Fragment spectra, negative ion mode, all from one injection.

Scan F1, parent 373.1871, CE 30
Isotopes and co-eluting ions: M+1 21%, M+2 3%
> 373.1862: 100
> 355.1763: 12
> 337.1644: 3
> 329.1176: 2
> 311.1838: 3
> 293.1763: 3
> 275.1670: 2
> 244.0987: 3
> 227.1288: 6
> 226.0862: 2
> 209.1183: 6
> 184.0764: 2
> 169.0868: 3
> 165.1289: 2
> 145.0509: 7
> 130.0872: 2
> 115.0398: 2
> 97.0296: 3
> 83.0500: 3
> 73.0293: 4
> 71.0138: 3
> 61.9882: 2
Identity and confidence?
Tentative composition C18H29O8-. (p = 0.73). Elutes at 7.4 min.
Annotated peaks: 71.0138 = C3H3O2-; 73.0293 = C3H5O2-; 83.0500 = C5H7O-; 97.0296 = C5H5O2-; 115.0398 = C5H7O3-; 145.0509 = C6H9O4-; 165.1289 = C11H17O-; 169.0868 = C9H13O3-; 209.1183 = C12H17O3- loss of C6H12O5; 227.1288 = C12H19O4- loss of C6H10O4; 293.1763 = C17H25O4- loss of CH4O4; 337.1644 = C18H25O6- loss of 2 H2O; 355.1763 = C18H27O7- loss of H2O; 373.1862 = C18H29O8- (precursor)

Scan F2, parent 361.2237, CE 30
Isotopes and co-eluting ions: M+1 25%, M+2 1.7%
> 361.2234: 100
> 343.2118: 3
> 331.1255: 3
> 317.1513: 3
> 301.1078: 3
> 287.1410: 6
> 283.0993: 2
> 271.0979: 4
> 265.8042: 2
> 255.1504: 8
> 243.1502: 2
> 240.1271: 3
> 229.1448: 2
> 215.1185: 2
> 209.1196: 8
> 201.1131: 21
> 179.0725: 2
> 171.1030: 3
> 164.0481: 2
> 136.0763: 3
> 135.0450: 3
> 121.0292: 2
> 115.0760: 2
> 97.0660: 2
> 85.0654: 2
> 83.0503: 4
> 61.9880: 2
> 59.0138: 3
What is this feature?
Tentative composition C18H33O7-. Elutes at 7.6 min.

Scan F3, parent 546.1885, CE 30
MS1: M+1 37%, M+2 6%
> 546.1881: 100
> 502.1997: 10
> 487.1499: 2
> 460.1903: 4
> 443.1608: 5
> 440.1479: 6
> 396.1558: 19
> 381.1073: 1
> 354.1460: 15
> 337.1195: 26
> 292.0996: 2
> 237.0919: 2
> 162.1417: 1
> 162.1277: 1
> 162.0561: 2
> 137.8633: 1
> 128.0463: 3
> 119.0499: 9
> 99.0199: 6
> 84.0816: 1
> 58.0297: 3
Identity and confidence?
Tentatively CC(=O)NC1Cc2cccc(c2)Oc2cc(ccc2O)CC(C(=O)O)NC(=O)C(Cc2ccc(O)cc2)NC1=O or a related isomer (C29H29N3O8, [M-H]-). (p = 0.52). Elutes at 7.7 min.
Chance of each structure for C29H29N3O8 [M-H]-: CC(=O)NC1Cc2cccc(c2)Oc2cc(ccc2O)CC(C(=O)O)NC(=O)C(Cc2ccc(O)cc2)NC1=O, p=41%; CC(=O)NC1Cc2ccc(cc2)Oc2cc(ccc2O)CC(C(=O)O)N=C(O)C(Cc2ccc(O)cc2)N=C1O, p=22%; something else, p=37%
Annotated peaks: 58.0297 = C2H4NO-; 84.0816 = C5H10N-; 99.0199 = C3H3N2O2-; 119.0499 = C8H7O-; 128.0463 = C4H6N3O2-; 162.0561 = C9H8NO2-; 237.0919 = C16H13O2-; 337.1195 = C19H17N2O4-; 354.1460 = C19H20N3O4- loss of C10H8O4; 381.1073 = C20H17N2O6- loss of C9H11NO2; 396.1558 = C21H22N3O5- loss of C8H6O3; 443.1608 = C26H23N2O5- loss of C3H5NO3; 460.1903 = C28H28O6-•; 487.1499 = C27H23N2O7- loss of C2H5NO; 502.1997 = C28H28N3O6- loss of CO2; 546.1881 = C29H28N3O8- (precursor)

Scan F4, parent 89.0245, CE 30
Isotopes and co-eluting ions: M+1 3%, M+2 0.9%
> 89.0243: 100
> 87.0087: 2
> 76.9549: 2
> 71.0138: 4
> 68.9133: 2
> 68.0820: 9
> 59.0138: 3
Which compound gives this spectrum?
The ion is C3H5O3-. Possibly formed in the source. Elutes at 7.7 min.

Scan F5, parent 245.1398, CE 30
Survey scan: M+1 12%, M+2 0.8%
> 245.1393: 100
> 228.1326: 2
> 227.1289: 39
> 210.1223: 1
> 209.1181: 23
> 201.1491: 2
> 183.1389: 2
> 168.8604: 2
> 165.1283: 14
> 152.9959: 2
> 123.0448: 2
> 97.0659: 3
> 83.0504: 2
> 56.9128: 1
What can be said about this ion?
Tentatively 5-hydroxydodecanedioic acid, O=C(O)CCCCCCC(O)CCCC(=O)O or a related isomer (C12H22O5, [M-H]-). (p = 0.50). Elutes at 7.7 min.
Chance of each structure for C12H22O5 [M-H]-: 5-hydroxydodecanedioic acid, O=C(O)CCCCCCC(O)CCCC(=O)O, p=20%; 6-hydroxydodecanedioic acid, O=C(O)CCCCCC(O)CCCCC(=O)O, p=16%; 4-hydroxydodecanedioic acid, O=C(O)CCCCCCCC(O)CCC(=O)O (in silico), p=6%; something else, p=58%
Annotated peaks: 83.0504 = C5H7O- loss of C7H14O4; 97.0659 = C6H9O- loss of C6H12O4; 123.0448 = C7H7O2- loss of C5H14O3; 165.1283 = C11H17O- loss of CH4O4; 183.1389 = C11H19O2- loss of CH2O3; 201.1491 = C11H21O3- loss of CO2; 209.1181 = C12H17O3- loss of 2 H2O; 227.1289 = C12H19O4- loss of H2O; 245.1393 = C12H21O5- (precursor)

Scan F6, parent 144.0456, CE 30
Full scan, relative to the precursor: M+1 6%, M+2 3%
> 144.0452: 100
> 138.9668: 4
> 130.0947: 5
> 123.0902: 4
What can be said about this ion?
Tentative composition C9H6NO-. Elutes at 7.8 min.

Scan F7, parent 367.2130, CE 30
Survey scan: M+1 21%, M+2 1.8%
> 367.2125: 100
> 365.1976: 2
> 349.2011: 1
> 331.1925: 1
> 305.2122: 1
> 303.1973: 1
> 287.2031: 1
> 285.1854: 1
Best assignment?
Likely formula C20H32O6 ([M-H]-, ion C20H31O6-). (p = 0.99). Elutes at 7.9 min.
Chance of each structure for C20H32O6 [M-H]-: CC1(C(=O)O)CCCC2(C)C1CC(O)C13CC(CCC21O)C(O)(CO)C3 (in silico), p=6%; CC(C)C12CCC3(O1)C1(C)CCCC(C)(C(=O)O)C1CC(O)C3(O)C2O, p=5%; CC1C2CCC3C(C(=O)O)CC2(CC(O)C2(O)C1CC(O)C2(C)C)C3O, p=4%; something else, p=85%
Annotated peaks: 285.1854 = C19H25O2- loss of CH6O4; 303.1973 = C19H27O3- loss of CH2O2 + H2O; 305.2122 = C19H29O3- loss of CH2O3; 331.1925 = C20H27O4- loss of 2 H2O; 349.2011 = C20H29O5- loss of H2O; 367.2125 = C20H31O6- (precursor)

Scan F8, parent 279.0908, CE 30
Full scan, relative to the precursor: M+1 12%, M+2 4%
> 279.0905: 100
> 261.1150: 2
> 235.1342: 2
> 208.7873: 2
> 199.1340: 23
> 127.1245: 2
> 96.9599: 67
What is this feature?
Tentative composition C11H19O6S-. (p = 0.85). Elutes at 8.0 min.
Annotated peaks: 96.9599 = HO4S- loss of C11H18O2; 199.1340 = C11H19O3- loss of SO3; 279.0905 = C11H19O6S- (precursor)

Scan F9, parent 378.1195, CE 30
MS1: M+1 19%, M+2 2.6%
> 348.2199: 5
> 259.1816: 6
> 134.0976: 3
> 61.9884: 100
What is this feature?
Tentative composition C18H20NO8-. (p = 0.63). Elutes at 8.0 min.

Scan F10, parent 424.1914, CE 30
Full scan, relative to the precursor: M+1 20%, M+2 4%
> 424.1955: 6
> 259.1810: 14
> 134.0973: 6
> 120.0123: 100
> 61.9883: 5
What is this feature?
Likely formula C20H31N3O5S ([M-H]-, ion C20H30N3O5S-). Class: Carboxylic acids and derivatives. (p = 0.70). Elutes at 8.2 min.
Annotated peaks: 120.0123 = C3H6NO2S-; 134.0973 = C9H12N-; 259.1810 = C16H23N2O- loss of C4H7NO4S; 424.1955 = C20H30N3O5S- (precursor)

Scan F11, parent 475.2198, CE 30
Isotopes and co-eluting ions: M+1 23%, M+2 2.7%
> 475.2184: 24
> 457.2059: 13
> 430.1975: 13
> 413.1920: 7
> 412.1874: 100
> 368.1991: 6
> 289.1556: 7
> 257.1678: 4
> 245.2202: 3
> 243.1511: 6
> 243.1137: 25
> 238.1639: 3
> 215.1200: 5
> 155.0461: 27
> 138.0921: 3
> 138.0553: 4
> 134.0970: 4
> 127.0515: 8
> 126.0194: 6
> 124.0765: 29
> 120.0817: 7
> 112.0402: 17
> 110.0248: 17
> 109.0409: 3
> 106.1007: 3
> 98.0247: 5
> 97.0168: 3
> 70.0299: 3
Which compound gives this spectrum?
Precursor loses CH3NO to 430.1975. Ranked ion formulas (unconfirmed): C23H31N4O7- 0.31. Elutes at 8.2 min.

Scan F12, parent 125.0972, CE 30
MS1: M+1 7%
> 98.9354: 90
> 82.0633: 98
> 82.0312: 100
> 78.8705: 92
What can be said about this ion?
The ion is C8H13O-. Much of the strong signal is not assigned to this ion. Elutes at 8.2 min.

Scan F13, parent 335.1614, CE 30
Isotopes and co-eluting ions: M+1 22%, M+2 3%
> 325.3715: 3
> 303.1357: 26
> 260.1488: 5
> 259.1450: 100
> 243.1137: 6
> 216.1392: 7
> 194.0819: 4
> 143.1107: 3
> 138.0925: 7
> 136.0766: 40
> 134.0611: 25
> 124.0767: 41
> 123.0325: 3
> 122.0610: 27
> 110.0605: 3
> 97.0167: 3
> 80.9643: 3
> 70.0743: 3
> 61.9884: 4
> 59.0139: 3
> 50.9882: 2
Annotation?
Likely formula C17H24N2O5 ([M-H]-, ion C17H23N2O5-). (p = 0.72). Elutes at 8.3 min.
Annotated peaks: 122.0610 = C7H8NO-; 124.0767 = C7H10NO-; 134.0611 = C8H8NO-; 136.0766 = C8H10NO- loss of C9H13NO4; 138.0925 = C8H12NO- loss of C9H11NO4; 194.0819 = C10H12NO3- loss of C7H11NO2; 216.1392 = C14H18NO- loss of C3H5NO4; 243.1137 = C14H15N2O2- loss of C3H8O3; 259.1450 = C15H19N2O2- loss of C2H4O3; 303.1357 = C16H19N2O4- loss of CH4O

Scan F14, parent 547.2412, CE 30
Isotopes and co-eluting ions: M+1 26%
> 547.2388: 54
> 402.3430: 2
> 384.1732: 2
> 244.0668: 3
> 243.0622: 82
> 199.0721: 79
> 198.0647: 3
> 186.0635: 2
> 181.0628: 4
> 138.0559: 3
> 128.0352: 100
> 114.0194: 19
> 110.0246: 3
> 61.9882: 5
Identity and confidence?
Ranked ion formulas (unconfirmed): C26H35N4O9- 0.27; C24H40N2O10P- 0.24. Elutes at 8.3 min.

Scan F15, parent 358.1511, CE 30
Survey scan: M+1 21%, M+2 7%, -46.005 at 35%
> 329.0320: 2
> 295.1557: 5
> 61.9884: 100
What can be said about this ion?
Tentative composition C16H24NO8-. (p = 0.87). Elutes at 8.4 min.

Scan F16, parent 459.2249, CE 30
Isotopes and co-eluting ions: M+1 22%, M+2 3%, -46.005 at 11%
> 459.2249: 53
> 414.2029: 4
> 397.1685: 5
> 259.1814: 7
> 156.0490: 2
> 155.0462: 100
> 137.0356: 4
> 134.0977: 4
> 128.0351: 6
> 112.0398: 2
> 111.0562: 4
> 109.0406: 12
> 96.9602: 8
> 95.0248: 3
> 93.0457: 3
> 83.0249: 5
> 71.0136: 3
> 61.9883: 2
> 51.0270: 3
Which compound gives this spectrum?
Tentative composition C23H31N4O6-. (p = 0.51). Elutes at 8.5 min.
Annotated peaks: 83.0249 = C3H3N2O-; 109.0406 = C5H5N2O-; 111.0562 = C5H7N2O-; 128.0351 = C5H6NO3-; 134.0977 = C9H12N-; 155.0462 = C6H7N2O3-; 259.1814 = C16H23N2O-; 459.2249 = C23H31N4O6- (precursor)

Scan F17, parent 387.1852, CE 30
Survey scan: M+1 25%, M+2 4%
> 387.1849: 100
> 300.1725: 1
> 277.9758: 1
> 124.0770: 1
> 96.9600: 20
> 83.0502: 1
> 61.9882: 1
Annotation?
Ranked ion formulas (unconfirmed): C19H31O6S- 0.30. Elutes at 8.5 min.

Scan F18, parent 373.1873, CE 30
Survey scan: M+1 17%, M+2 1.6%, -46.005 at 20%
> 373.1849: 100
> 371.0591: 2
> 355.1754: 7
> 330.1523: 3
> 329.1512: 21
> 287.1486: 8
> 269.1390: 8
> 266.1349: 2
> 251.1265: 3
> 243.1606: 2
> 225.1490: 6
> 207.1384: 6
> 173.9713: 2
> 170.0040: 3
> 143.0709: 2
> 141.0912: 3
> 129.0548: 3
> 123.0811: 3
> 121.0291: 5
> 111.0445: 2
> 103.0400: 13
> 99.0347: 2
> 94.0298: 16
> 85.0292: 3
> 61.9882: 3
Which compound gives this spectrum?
Precursor loses H2O to 355.1754. Ranked ion formulas (unconfirmed): C19H25N4O4- 0.09. Elutes at 8.5 min.

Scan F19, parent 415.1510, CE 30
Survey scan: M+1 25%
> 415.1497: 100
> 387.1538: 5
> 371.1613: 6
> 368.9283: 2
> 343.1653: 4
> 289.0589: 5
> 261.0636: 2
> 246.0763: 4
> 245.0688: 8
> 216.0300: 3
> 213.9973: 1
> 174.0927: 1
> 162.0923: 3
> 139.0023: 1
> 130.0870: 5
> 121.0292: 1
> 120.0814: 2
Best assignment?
Precursor loses CO2 to 371.1613. Elutes at 8.5 min.

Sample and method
Instrument: Thermo Scientific Q Exactive Plus
